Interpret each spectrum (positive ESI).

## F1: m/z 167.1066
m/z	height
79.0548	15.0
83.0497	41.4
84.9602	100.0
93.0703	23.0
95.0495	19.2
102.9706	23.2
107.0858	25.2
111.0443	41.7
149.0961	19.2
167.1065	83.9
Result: Likely formula C10H14O2 ([M+H]+, ion C10H15O2+). RT 4.7 min.
Fragment ions: m/z 79.0548 C6H7+ (C4H8O2 lost); m/z 83.0497 C5H7O+ (C5H8O lost); m/z 93.0703 C7H9+ (C3H6O2 lost); m/z 95.0495 C6H7O+ (C4H8O lost); m/z 107.0858 C8H11+ (C2H4O2 lost); m/z 111.0443 C6H7O2+ (C4H8 lost); m/z 167.1065 C10H15O2+ (precursor)

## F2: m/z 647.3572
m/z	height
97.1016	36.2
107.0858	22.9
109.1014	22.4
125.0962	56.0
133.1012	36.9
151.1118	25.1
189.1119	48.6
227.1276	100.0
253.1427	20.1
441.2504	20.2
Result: Fragments with one fitting formula: 151.1118 C10H15O+, 109.1014 C8H13+, 107.0858 C8H11+, 97.1016 C7H13+. RT 4.7 min.

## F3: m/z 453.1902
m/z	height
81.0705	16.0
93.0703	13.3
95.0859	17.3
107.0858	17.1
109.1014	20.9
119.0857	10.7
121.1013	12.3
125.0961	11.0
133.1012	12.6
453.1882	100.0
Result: Fragments with one fitting formula: 119.0857 C9H11+, 109.1014 C8H13+, 107.0858 C8H11+, 95.0859 C7H11+, 93.0703 C7H9+. RT 4.7 min.

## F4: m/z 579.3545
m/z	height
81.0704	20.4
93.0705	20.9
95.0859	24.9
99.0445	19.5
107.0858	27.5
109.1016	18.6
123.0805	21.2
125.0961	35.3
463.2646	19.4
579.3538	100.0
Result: Tentative composition C32H51O9+. A better scan would help confirm this. RT 4.6 min.
Fragment ions: m/z 81.0704 C6H9+; m/z 93.0705 C7H9+; m/z 95.0859 C7H11+; m/z 99.0445 C5H7O2+; m/z 107.0858 C8H11+; m/z 109.1016 C8H13+; m/z 579.3538 C32H51O9+ (precursor)

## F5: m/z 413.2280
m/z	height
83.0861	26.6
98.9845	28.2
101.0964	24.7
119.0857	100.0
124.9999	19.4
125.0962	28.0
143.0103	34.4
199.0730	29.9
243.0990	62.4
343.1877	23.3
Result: Tentative composition C18H38O8P+. A better scan would help confirm this. RT 4.7 min.
Fragment ions: m/z 83.0861 C6H11+; m/z 98.9845 H4O4P+; m/z 101.0964 C6H13O+; m/z 119.0857 C9H11+; m/z 124.9999 C2H6O4P+; m/z 143.0103 C2H8O5P+; m/z 199.0730 C6H16O5P+; m/z 243.0990 C8H20O6P+ (C10H18O2 lost); m/z 343.1877 C14H32O7P+ (C4H6O lost)

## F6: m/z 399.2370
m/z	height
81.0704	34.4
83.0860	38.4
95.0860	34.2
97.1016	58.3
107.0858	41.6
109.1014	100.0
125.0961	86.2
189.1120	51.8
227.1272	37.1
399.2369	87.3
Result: Tentative composition C21H35O7+. A better scan would help confirm this. RT 4.5 min.
Fragment ions: m/z 81.0704 C6H9+; m/z 83.0860 C6H11+; m/z 95.0860 C7H11+; m/z 97.1016 C7H13+; m/z 107.0858 C8H11+; m/z 109.1014 C8H13+; m/z 189.1120 C9H17O4+; m/z 227.1272 C12H19O4+ (C9H16O3 lost); m/z 399.2369 C21H35O7+ (precursor)

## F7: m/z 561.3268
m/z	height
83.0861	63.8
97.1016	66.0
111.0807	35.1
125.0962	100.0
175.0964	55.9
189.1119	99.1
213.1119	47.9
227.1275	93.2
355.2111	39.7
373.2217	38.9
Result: Tentative composition C28H49O11+. RT 4.7 min.
Fragment ions: m/z 83.0861 C6H11+; m/z 97.1016 C7H13+; m/z 111.0807 C7H11O+; m/z 175.0964 C8H15O4+; m/z 189.1119 C9H17O4+; m/z 213.1119 C11H17O4+; m/z 227.1275 C12H19O4+; m/z 355.2111 C19H31O6+; m/z 373.2217 C19H33O7+ (C9H16O4 lost)

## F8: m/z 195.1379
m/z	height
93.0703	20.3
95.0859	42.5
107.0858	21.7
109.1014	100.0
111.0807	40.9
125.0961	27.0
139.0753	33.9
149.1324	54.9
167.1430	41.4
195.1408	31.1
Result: Likely formula C12H18O2 ([M+H]+, ion C12H19O2+). RT 4.7 min.
Fragment ions: m/z 93.0703 C7H9+ (C5H10O2 lost); m/z 95.0859 C7H11+ (C5H8O2 lost); m/z 107.0858 C8H11+ (C4H8O2 lost); m/z 109.1014 C8H13+ (C4H6O2 lost); m/z 111.0807 C7H11O+ (C5H8O lost); m/z 139.0753 C8H11O2+ (C4H8 lost); m/z 149.1324 C11H17+ (CH2O2 lost); m/z 167.1430 C11H19O+ (CO lost)

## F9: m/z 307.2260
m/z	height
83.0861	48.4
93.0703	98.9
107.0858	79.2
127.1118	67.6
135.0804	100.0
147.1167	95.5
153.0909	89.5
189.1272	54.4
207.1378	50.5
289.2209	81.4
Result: Likely formula C19H30O3 ([M+H]+, ion C19H31O3+). RT 4.7 min.
Fragment ions: m/z 83.0861 C6H11+; m/z 93.0703 C7H9+; m/z 107.0858 C8H11+; m/z 127.1118 C8H15O+ (C11H16O2 lost); m/z 147.1167 C11H15+ (C8H16O3 lost); m/z 153.0909 C9H13O2+ (C10H18O lost); m/z 189.1272 C13H17O+ (C6H14O2 lost); m/z 207.1378 C13H19O2+ (C6H12O lost)

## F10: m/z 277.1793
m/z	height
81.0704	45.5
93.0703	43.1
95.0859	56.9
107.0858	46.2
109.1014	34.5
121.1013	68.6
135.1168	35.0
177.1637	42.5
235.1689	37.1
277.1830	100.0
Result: Formula candidates: C17H25O3+ 0.72. Under C17H25O3+: main product ions: 235.1689 C15H23O2+, 177.1637 C13H21+, 135.1168 C10H15+, 109.1014 C8H13+, 107.0858 C8H11+, 95.0859 C7H11+, 93.0703 C7H9+, 81.0704 C6H9+. Precursor loses C2H2O to 235.1689. RT 4.6 min.

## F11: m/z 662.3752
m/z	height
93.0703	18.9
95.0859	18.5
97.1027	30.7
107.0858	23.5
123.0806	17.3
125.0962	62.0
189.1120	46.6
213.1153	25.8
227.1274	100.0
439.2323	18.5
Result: Tentative composition C32H56NO13+. A better scan would help confirm this. RT 4.6 min.
Fragment ions: m/z 93.0703 C7H9+; m/z 95.0859 C7H11+; m/z 107.0858 C8H11+; m/z 189.1120 C9H17O4+; m/z 213.1153 C14H15NO+•; m/z 227.1274 C12H19O4+; m/z 439.2323 C23H35O8+

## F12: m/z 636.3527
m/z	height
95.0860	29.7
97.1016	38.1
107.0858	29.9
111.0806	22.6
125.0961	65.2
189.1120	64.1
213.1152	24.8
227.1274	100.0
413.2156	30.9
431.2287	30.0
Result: Fragments with one fitting formula: 111.0806 C7H11O+, 107.0858 C8H11+, 97.1016 C7H13+, 95.0860 C7H11+. RT 4.6 min.

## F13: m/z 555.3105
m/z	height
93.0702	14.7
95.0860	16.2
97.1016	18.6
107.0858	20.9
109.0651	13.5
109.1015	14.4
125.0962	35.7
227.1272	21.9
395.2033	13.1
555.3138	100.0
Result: Fragments with one fitting formula: 109.1015 C8H13+, 109.0651 C7H9O+, 107.0858 C8H11+, 97.1016 C7H13+, 95.0860 C7H11+, 93.0702 C7H9+. RT 4.5 min.

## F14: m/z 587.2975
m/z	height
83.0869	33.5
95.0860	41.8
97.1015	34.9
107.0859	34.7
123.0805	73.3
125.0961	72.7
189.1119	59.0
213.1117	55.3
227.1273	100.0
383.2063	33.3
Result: Fragments with one fitting formula: 107.0859 C8H11+, 97.1015 C7H13+, 95.0860 C7H11+. RT 4.6 min.

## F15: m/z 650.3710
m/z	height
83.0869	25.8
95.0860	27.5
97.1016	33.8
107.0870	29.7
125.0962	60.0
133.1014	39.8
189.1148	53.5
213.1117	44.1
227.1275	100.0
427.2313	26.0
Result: Fragments with one fitting formula: 97.1016 C7H13+, 95.0860 C7H11+. RT 4.6 min.

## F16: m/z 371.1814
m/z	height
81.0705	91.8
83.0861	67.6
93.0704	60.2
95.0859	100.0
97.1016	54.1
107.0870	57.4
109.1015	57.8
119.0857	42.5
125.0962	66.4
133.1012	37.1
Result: Tentative composition C20H28NaO5+. RT 4.7 min.
Fragment ions: m/z 81.0705 C6H9+; m/z 83.0861 C6H11+; m/z 93.0704 C7H9+; m/z 95.0859 C7H11+; m/z 97.1016 C7H13+; m/z 109.1015 C8H13+; m/z 119.0857 C9H11+

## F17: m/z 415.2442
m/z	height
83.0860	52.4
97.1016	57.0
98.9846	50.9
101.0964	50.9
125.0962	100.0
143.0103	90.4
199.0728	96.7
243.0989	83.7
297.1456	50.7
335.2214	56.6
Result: [M+H]+ of C18H39O8P; probably bis(2-butoxyethyl) 2-(3-hydroxybutoxy)ethyl phosphate, CCCCOCCOP(=O)(OCCOCCCC)OCCOCCC(C)O or a near isomer. Likely class: Organic phosphoric acids and derivatives. RT 4.5 min.
Fragment ions: m/z 83.0860 C6H11+; m/z 97.1016 C7H13+; m/z 98.9846 H4O4P+; m/z 101.0964 C6H13O+; m/z 143.0103 C2H8O5P+; m/z 199.0728 C6H16O5P+; m/z 243.0989 C8H20O6P+ (C10H20O2 lost); m/z 297.1456 C12H26O6P+ (C6H14O2 lost)
Structure candidates for C18H39O8P [M+H]+, most likely first: bis(2-butoxyethyl) 2-(3-hydroxybutoxy)ethyl phosphate, CCCCOCCOP(=O)(OCCOCCCC)OCCOCCC(C)O: 0.18; bis(2-butoxyethyl) 2-(4-hydroxybutoxy)ethyl phosphate, CCCCOCCOP(=O)(OCCOCCCC)OCCOCCCCO: 0.11; not listed: 0.71

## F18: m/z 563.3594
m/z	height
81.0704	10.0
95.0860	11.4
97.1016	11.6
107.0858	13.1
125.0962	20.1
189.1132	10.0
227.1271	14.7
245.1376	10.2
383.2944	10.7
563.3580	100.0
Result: Fragments with one fitting formula: 107.0858 C8H11+, 97.1016 C7H13+, 95.0860 C7H11+. RT 4.5 min.

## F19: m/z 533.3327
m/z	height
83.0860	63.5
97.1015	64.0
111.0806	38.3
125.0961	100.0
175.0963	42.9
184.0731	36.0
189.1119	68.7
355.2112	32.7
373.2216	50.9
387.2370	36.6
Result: Formula candidates: C28H45N4O6+ 0.23. Fragments with one fitting formula: 111.0806 C7H11O+, 97.1015 C7H13+, 83.0860 C6H11+. RT 4.5 min.

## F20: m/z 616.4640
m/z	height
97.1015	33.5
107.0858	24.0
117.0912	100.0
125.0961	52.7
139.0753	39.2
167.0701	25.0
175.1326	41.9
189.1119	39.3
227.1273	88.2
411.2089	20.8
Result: [M+NH4]+ of C30H62O11; probably PPG (10), CC(O)COC(C)COC(C)COC(C)COC(C)COC(C)COC(C)COC(C)COC(C)COC(C)CO or a near isomer. A better scan would help confirm this. RT 4.5 min.
Fragment ions: m/z 97.1015 C7H13+; m/z 107.0858 C8H11+; m/z 117.0912 C6H13O2+; m/z 139.0753 C8H11O2+; m/z 167.0701 C9H11O3+; m/z 175.1326 C9H19O3+; m/z 189.1119 C9H17O4+; m/z 227.1273 C12H19O4+
Structure candidates for C30H62O11 [M+NH4]+, most likely first: PPG (10), CC(O)COC(C)COC(C)COC(C)COC(C)COC(C)COC(C)COC(C)COC(C)COC(C)CO: 0.38; CC(O)COC(C)COC(C)COC(C)COC(C)COCC(C)OCC(C)OCC(C)OCC(C)OCC(C)O: 0.04; not listed: 0.58

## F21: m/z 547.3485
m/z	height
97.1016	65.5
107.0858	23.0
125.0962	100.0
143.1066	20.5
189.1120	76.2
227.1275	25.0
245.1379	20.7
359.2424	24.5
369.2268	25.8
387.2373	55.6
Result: Likely formula C28H50O10 ([M+H]+, ion C28H51O10+). RT 4.7 min.
Fragment ions: m/z 97.1016 C7H13+; m/z 107.0858 C8H11+; m/z 143.1066 C8H15O2+; m/z 189.1120 C9H17O4+; m/z 227.1275 C12H19O4+; m/z 245.1379 C12H21O5+; m/z 359.2424 C19H35O6+ (C9H16O4 lost); m/z 369.2268 C20H33O6+ (C8H18O4 lost); m/z 387.2373 C20H35O7+ (C8H16O3 lost)

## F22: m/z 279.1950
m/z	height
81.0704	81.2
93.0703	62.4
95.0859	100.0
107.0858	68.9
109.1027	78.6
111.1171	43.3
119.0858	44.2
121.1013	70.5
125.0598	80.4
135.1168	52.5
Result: Fragments with one fitting formula: 135.1168 C10H15+, 125.0598 C7H9O2+, 119.0858 C9H11+, 111.1171 C8H15+, 107.0858 C8H11+, 95.0859 C7H11+, 93.0703 C7H9+. RT 4.6 min.

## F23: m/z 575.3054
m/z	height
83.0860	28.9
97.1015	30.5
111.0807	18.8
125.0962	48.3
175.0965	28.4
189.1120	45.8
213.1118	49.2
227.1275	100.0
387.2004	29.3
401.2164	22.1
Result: Tentative composition C28H47O12+. RT 4.6 min.
Fragment ions: m/z 83.0860 C6H11+; m/z 97.1015 C7H13+; m/z 111.0807 C7H11O+; m/z 175.0965 C8H15O4+; m/z 189.1120 C9H17O4+; m/z 213.1118 C11H17O4+; m/z 227.1275 C12H19O4+; m/z 387.2004 C19H31O8+ (C9H16O4 lost); m/z 401.2164 C20H33O8+ (C8H14O4 lost)

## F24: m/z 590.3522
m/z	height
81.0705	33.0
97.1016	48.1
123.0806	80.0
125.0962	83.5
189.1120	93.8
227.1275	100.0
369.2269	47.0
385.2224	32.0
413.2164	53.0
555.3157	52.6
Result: Tentative composition C29H52NO11+. RT 4.7 min.
Fragment ions: m/z 81.0705 C6H9+; m/z 97.1016 C7H13+; m/z 189.1120 C9H17O4+; m/z 227.1275 C12H19O4+; m/z 369.2269 C20H33O6+; m/z 385.2224 C20H33O7+; m/z 413.2164 C21H33O8+ (C8H19NO3 lost); m/z 555.3157 C29H47O10+ (H2O + NH3 lost)

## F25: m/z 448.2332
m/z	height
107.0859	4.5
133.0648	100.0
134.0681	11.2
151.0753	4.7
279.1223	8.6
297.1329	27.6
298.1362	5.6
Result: Likely formula C24H30O7 ([M+NH4]+, ion C24H34NO7+). Likely class: Benzene and substituted derivatives. RT 4.6 min.
Fragment ions: m/z 107.0859 C8H11+; m/z 133.0648 C9H9O+; m/z 151.0753 C9H11O2+; m/z 279.1223 C15H19O5+ (C9H15NO2 lost); m/z 297.1329 C15H21O6+ (C9H13NO lost)

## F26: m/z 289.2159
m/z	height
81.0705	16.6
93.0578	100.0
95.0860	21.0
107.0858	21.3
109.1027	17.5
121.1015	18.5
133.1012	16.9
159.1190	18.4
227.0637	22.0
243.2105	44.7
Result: Likely formula C19H28O2 ([M+H]+, ion C19H29O2+). RT 4.7 min.
Fragment ions: m/z 81.0705 C6H9+; m/z 95.0860 C7H11+ (C12H18O2 lost); m/z 107.0858 C8H11+ (C11H18O2 lost); m/z 243.2105 C18H27+ (CH2O2 lost)

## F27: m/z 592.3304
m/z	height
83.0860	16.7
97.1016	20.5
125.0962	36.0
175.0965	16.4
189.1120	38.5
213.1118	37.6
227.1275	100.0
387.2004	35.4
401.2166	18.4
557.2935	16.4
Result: Tentative composition C28H50NO12+. RT 4.6 min.
Fragment ions: m/z 83.0860 C6H11+; m/z 97.1016 C7H13+; m/z 175.0965 C8H15O4+; m/z 189.1120 C9H17O4+; m/z 213.1118 C11H17O4+; m/z 227.1275 C12H19O4+; m/z 387.2004 C19H31O8+; m/z 401.2166 C20H33O8+ (C8H17NO4 lost)

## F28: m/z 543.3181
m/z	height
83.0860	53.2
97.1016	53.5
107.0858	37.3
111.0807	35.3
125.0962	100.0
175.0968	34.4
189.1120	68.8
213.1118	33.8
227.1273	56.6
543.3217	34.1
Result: Tentative composition C28H47O10+. RT 4.7 min.
Fragment ions: m/z 83.0860 C6H11+; m/z 97.1016 C7H13+; m/z 107.0858 C8H11+; m/z 111.0807 C7H11O+; m/z 175.0968 C8H15O4+; m/z 189.1120 C9H17O4+; m/z 213.1118 C11H17O4+; m/z 227.1273 C12H19O4+; m/z 543.3217 C28H47O10+ (precursor)

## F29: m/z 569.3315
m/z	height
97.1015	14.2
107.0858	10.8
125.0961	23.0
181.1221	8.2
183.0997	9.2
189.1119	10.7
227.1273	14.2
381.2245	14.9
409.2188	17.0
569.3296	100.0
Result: Likely formula C28H50O10 ([M+Na]+, ion C28H50NaO10+). Another ion of the same compound would help confirm this. RT 4.7 min.
Fragment ions: m/z 97.1015 C7H13+; m/z 107.0858 C8H11+; m/z 181.1221 C11H17O2+; m/z 183.0997 C8H16NaO3+; m/z 189.1119 C9H17O4+; m/z 227.1273 C12H19O4+; m/z 381.2245 C19H34NaO6+ (C9H16O4 lost); m/z 409.2188 C20H34NaO7+ (C8H16O3 lost); m/z 569.3296 C28H50NaO10+ (precursor)

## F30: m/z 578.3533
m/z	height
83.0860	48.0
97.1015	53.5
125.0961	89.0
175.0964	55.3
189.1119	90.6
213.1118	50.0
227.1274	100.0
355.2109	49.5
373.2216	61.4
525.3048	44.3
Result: Tentative composition C28H52NO11+. RT 4.7 min.
Fragment ions: m/z 83.0860 C6H11+; m/z 97.1015 C7H13+; m/z 175.0964 C8H15O4+; m/z 189.1119 C9H17O4+; m/z 213.1118 C11H17O4+; m/z 227.1274 C12H19O4+; m/z 355.2109 C19H31O6+; m/z 373.2216 C19H33O7+; m/z 525.3048 C28H45O9+ (2 H2O + NH3 lost)

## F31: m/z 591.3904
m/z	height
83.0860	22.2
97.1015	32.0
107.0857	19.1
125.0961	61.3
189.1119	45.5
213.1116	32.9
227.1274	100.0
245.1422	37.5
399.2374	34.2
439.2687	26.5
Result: Tentative composition C34H55O8+. RT 4.5 min.
Fragment ions: m/z 83.0860 C6H11+; m/z 97.1015 C7H13+; m/z 107.0857 C8H11+; m/z 189.1119 C9H17O4+; m/z 213.1116 C11H17O4+; m/z 227.1274 C12H19O4+; m/z 399.2374 C21H35O7+ (C13H20O lost); m/z 439.2687 C24H39O7+ (C10H16O lost)

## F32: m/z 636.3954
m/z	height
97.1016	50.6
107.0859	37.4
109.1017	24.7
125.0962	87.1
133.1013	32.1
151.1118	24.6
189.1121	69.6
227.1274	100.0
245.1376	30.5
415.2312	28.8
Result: Tentative composition C31H58NO12+. RT 4.7 min.
Fragment ions: m/z 97.1016 C7H13+; m/z 107.0859 C8H11+; m/z 109.1017 C8H13+; m/z 151.1118 C10H15O+; m/z 189.1121 C9H17O4+; m/z 227.1274 C12H19O4+; m/z 245.1376 C12H21O5+; m/z 415.2312 C21H35O8+

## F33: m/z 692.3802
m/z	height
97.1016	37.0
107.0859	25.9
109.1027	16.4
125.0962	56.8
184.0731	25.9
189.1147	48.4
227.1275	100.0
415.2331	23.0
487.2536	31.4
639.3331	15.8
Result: Fragments with one fitting formula: 107.0859 C8H11+, 97.1016 C7H13+. RT 4.7 min.

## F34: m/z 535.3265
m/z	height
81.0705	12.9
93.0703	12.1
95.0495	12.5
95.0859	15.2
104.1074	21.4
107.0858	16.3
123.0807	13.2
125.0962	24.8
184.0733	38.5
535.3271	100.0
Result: Fragments with one fitting formula: 107.0858 C8H11+, 104.1074 C5H14NO+, 95.0859 C7H11+, 95.0495 C6H7O+, 93.0703 C7H9+. Often a marker: 104.1074 (choline); isomers are possible. RT 4.6 min.

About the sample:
Listed for the study as a whole: Homo sapiens, environmental samples
Acquired on: Orbitrap (Q-Exactive)
Study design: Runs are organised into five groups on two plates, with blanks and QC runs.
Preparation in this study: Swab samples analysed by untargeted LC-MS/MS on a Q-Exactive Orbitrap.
Sample metadata: material: swab
Accession: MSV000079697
